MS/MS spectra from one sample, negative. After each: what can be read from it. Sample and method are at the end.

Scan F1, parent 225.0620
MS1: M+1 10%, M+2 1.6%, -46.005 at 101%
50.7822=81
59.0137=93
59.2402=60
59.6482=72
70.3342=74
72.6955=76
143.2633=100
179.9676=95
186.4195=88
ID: Tentative composition C8H9N4O4-. Another ion of the same compound would help confirm this. Much of the strong signal is not assigned to this ion. Retention time: 13.1 min. Energy setting: 53.

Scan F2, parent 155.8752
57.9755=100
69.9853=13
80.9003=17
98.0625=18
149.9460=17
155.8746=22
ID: Likely inorganic or metal-containing ion. Estimated probability 0.65. Retention time: 13.1 min. Energy setting: 53.

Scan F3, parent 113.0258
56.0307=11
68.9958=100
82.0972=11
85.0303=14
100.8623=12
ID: No confident formula. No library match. The spectrum may be mixed. Retention time: 13.1 min. Energy setting: 53.

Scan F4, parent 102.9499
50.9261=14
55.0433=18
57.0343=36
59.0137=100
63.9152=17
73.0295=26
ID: No confident formula. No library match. The spectrum may be mixed. Retention time: 13.2 min. Energy setting: 53.

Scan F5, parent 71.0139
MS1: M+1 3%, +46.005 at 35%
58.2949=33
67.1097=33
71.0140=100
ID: Tentative composition C3H3O2-. Another ion of the same compound would help confirm this. Retention time: 13.2 min. Energy setting: 53.

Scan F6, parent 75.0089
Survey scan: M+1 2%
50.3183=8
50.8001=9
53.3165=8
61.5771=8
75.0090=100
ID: The ion is C2H3O3-. This scan alone may not settle the call. Retention time: 13.3 min. Energy setting: 53.

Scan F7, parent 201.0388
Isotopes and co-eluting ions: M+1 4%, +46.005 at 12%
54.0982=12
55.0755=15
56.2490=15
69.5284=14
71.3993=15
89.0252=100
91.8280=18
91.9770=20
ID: The ion is C7H6N4NaO2-. Another ion of the same compound would help confirm this. Much of the strong signal is not assigned to this ion. Retention time: 13.3 min. Energy setting: 53.

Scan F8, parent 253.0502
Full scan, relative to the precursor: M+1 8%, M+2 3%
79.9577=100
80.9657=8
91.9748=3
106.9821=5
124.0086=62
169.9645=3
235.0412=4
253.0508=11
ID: Reads as calcium adduct ion (CaC9H13N2O4-). Estimated probability 0.68. Retention time: 13.3 min. Energy setting: 53.

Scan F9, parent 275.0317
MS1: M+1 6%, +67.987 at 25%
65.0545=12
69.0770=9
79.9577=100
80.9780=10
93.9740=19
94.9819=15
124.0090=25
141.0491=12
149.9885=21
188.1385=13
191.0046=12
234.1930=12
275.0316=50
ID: Likely inorganic or metal-containing ion. Estimated probability 0.80. Retention time: 13.3 min. Energy setting: 53.

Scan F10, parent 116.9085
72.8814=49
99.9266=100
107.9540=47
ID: Likely inorganic or metal-containing ion. This scan alone may not settle the call. Estimated probability 0.78. The spectrum may be mixed. Retention time: 13.3 min. Energy setting: 53.

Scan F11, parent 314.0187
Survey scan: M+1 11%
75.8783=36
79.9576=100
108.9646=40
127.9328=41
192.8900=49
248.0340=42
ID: Likely inorganic or metal-containing ion. Estimated probability 0.65. Retention time: 13.4 min. Energy setting: 53.

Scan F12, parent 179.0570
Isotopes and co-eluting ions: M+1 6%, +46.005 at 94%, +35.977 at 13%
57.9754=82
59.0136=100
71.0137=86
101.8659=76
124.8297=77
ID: Tentative composition C7H7N4O2-. Much of the strong signal is not assigned to this ion. Retention time: 13.4 min. Energy setting: 53.

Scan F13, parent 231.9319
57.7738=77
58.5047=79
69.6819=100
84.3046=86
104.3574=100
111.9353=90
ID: Likely inorganic or metal-containing ion. This scan alone may not settle the call. Estimated probability 0.78. Retention time: 13.4 min. Energy setting: 53.

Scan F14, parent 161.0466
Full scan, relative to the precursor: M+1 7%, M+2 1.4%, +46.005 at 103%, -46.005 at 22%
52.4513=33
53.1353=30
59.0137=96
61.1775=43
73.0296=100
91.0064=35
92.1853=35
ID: Tentative composition C7H5N4O-. Retention time: 13.5 min. Energy setting: 53.

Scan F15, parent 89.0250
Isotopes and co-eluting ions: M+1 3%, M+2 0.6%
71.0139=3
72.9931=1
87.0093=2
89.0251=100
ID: Ion C3H5O3-, likely [M-H]- of C3H6O3; structure open. Estimated probability 0.84. Retention time: 13.6 min. Energy setting: 53.
Peak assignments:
71.0139 = C3H3O2-
72.9931 = C2HO3-
89.0251 = C3H5O3- precursor
Chance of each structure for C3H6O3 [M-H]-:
Lactic acid, CC(O)C(=O)O: 0.17
1,1-dihydroxypropan-2-one, CC(=O)C(O)O: 0.08
Dihydroxyacetone, O=C(CO)CO: 0.06
prop-2-ene-1,1,2-triol, C=C(O)C(O)O: 0.05
3,3-dihydroxypropanal, O=CCC(O)O: 0.04
something else: 0.60

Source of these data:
Species: Rattus norvegicus
Mass spectrometer: Thermo Q Exactive Orbitrap
Study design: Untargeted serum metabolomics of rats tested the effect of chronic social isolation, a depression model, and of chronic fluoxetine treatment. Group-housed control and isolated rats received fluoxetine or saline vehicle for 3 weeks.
This injection: material: serum; health: chronic social isolation (depression model); time: 3 weeks treatment; treatment: vehicle (saline); group: Chronic social isolation
Project: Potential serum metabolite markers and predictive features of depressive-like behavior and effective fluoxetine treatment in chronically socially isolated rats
